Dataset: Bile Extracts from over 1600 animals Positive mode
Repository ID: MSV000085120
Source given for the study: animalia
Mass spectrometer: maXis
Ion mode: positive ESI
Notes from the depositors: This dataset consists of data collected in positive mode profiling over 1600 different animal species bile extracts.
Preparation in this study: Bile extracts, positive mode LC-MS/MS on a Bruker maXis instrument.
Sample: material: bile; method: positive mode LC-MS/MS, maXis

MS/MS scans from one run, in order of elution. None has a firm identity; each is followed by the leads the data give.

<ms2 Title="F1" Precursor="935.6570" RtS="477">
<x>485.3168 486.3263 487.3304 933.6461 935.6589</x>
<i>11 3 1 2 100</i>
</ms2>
Likely formula C25H48N2O3S ([2M+Na]+, ion C50H96N4NaO6S2+). Another ion of the same compound would help confirm this.

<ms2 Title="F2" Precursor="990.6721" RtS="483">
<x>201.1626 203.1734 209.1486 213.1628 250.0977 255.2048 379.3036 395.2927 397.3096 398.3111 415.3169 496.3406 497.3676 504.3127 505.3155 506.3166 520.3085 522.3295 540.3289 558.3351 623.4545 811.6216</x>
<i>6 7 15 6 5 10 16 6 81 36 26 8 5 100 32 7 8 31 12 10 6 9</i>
<assignment>"C15H21+" "" "" "C16H21+" "" "" "C20H43O6+" "C27H39O2+" "C27H41O2+" "" "C27H43O3+" "C31H46NO4+" "C25H53O9+" "" "" "" "" "" "" "" "C36H63O8+" "C47H87O10+"</assignment>
</ms2>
Best ion formula, uncertain: C52H96NO16+. Another ion of the same compound would help confirm this.

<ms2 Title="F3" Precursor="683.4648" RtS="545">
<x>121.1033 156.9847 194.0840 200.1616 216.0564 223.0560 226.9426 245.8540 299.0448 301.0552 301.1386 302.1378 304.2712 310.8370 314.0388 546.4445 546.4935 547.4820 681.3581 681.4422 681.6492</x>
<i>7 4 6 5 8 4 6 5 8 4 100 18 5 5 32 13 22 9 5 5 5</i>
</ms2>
Best ion formula, uncertain: C38H69KNaO6+. Another ion of the same compound would help confirm this.

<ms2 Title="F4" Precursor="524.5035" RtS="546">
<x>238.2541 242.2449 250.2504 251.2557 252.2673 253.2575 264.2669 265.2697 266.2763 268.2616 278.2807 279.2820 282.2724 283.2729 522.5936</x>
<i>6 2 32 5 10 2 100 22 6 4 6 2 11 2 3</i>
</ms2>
Tentative formulas, best first: C33H66NO3+ 0.63. If right, neutral C33H65NO3, [M+H]+. Assuming C33H66NO3+: fragment formulas: 264.2669 C18H34N+, 252.2673 C17H34N+, 250.2504 C17H32N+, 238.2541 C16H32N+. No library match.

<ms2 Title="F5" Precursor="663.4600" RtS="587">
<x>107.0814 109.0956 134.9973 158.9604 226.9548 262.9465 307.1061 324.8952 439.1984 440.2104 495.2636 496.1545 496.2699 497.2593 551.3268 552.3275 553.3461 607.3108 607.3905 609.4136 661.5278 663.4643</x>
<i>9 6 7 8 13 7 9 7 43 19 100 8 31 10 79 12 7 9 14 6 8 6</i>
<assignment>"" "" "" "" "" "" "C16H20O4P+" "" "C26H32O4P+" "" "C30H40O4P+" "" "" "" "C34H48O4P+" "" "C34H50O4P+" "" "C38H56O4P+" "" "" ""</assignment>
</ms2>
Likely Tris(2,4-di-tert-butylphenyl)phosphate, CC(C)(C)c1ccc(OP(=O)(Oc2ccc(C(C)(C)C)cc2C(C)(C)C)Oc2ccc(C(C)(C)C)cc2C(C)(C)C)c(C(C)(C)C)c1 (C42H63O4P, [M+H]+). Class: Organic phosphoric acids and derivatives.
Chance of each structure for C42H63O4P [M+H]+: Tris(2,4-di-tert-butylphenyl)phosphate, CC(C)(C)c1ccc(OP(=O)(Oc2ccc(C(C)(C)C)cc2C(C)(C)C)Oc2ccc(C(C)(C)C)cc2C(C)(C)C)c(C(C)(C)C)c1, p=0.79 | none of these, p=0.21
